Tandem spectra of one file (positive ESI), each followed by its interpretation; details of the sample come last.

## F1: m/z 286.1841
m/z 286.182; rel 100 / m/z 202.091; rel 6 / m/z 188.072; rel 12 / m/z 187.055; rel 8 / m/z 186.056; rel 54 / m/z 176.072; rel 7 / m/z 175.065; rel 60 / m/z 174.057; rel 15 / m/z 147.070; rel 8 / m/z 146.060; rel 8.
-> Likely calcium adduct ion: CaC15H29NNa+. Confidence 0.79. It comes off at 6.9 min.

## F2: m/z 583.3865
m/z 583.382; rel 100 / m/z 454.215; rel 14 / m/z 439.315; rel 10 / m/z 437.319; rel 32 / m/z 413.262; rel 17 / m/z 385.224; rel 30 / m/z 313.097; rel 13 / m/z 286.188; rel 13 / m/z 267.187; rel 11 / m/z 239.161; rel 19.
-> Likely formula C30H56O9 ([M+Na]+, ion C30H56NaO9+). Likely class: Fatty Acyls. This scan alone may not settle the call. Confidence 0.92. It comes off at 6.3 min.
Possible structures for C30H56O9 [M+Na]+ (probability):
- CCCCCCCCCC(CC(=O)O)OC(=O)CC(CCCCCCCCC)OC1OC(C)C(O)C(O)C1O: 0.45
- other: 0.55
Fragment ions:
- 437.319 = C24H46NaO5+
- 583.382 = precursor

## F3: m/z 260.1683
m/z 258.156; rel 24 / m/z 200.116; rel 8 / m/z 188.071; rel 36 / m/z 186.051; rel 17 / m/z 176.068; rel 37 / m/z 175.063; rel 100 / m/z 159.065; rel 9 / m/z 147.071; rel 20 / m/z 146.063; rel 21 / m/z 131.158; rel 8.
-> Likely calcium adduct ion: CaC15H26N+. This scan alone may not settle the call. Confidence 0.68. It comes off at 7.2 min.

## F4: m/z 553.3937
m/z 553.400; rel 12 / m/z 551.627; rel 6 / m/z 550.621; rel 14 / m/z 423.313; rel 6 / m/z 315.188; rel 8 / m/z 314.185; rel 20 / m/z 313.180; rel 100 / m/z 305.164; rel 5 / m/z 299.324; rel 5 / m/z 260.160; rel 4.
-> Tentative composition C30H58NaO5S+. This scan alone may not settle the call. Confidence 0.67. It comes off at 7.6 min.
Possible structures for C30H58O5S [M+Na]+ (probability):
- Didodecyl 3,3'-sulphinylbispropionate, CCCCCCCCCCCCOC(=O)CC[S+]([O-])CCC(=O)OCCCCCCCCCCCC: 0.24
- other: 0.76

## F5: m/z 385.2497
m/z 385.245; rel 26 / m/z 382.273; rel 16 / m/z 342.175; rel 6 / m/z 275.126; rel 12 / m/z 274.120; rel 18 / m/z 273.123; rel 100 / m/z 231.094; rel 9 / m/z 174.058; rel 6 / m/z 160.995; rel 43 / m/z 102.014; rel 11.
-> Likely formula C19H36N4S2 ([M+H]+, ion C19H37N4S2+). This scan alone may not settle the call. Confidence 0.83. It comes off at 7.2 min.
Possible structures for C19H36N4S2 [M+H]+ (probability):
- 6-(dioctylamino)-1H-1,3,5-triazine-2,4-dithione, CCCCCCCCN(CCCCCCCC)c1nc(=S)[nH]c(=S)[nH]1: 0.14
- 4,6-bis(octylsulfanyl)-1,3,5-triazin-2-amine, CCCCCCCCSc1nc(N)nc(SCCCCCCCC)n1: 0.06
- 6-[bis(2-ethylhexyl)amino]-1H-1,3,5-triazine-2,4-dithione, CCCCC(CC)CN(CC(CC)CCCC)c1nc(=S)[nH]c(=S)[nH]1: 0.05
- other: 0.75
Fragment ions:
- 273.123 = C11H21N4S2+
- 385.245 = precursor

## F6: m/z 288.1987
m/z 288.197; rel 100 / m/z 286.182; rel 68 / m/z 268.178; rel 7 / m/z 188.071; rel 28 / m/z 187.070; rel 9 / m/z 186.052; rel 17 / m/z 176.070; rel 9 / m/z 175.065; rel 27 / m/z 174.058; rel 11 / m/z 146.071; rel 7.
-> Likely calcium adduct ion: CaC17H30N+. Confidence 0.56. It comes off at 7.5 min.

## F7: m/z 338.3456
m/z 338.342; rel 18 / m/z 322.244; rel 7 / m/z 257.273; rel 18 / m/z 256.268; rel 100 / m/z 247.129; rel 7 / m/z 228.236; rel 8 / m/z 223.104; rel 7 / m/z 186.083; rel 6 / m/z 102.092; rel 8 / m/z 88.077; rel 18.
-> Tentative composition C22H44NO+. This scan alone may not settle the call. Some main peaks are unassigned, so the spectrum may be mixed. It comes off at 6.9 min.

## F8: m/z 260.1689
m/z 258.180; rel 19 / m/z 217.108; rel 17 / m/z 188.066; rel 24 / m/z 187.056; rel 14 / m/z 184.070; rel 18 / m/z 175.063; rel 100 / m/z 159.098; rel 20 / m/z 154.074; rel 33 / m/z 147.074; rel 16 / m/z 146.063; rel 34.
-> Likely calcium adduct ion: CaC15H26N+. This scan alone may not settle the call. Confidence 0.70. It comes off at 6.2 min.

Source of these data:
Source: Pseudomonas aeruginosa
MS platform: microTOF LC
Preparation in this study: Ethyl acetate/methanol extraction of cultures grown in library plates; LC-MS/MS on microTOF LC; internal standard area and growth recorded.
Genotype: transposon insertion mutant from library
Extract: ethyl acetate/methanol
Strain: PA14
Dataset: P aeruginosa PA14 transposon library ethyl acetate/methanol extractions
Keywords: proteomics
MassIVE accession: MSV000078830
